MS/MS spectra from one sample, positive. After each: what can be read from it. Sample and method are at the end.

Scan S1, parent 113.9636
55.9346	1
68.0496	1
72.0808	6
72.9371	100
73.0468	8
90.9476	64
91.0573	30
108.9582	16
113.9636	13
Reads as iron adduct ion (FeC2H4NO+). Confidence 0.97. Elutes at 6.9 min.

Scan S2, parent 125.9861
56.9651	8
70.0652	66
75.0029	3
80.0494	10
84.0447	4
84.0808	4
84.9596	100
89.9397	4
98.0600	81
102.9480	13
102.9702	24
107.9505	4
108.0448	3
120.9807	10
Likely inorganic or metal-containing ion. This scan alone may not settle the call. Confidence 0.78. Elutes at 6.9 min.

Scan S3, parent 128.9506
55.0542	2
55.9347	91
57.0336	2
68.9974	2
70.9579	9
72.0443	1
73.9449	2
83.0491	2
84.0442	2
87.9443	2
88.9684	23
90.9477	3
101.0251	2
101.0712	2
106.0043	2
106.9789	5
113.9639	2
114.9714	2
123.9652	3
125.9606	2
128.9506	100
Likely inorganic or metal-containing ion. Confidence 0.80. Elutes at 6.9 min.

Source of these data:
Sample origin: Homo sapiens
Material: plasma
Method: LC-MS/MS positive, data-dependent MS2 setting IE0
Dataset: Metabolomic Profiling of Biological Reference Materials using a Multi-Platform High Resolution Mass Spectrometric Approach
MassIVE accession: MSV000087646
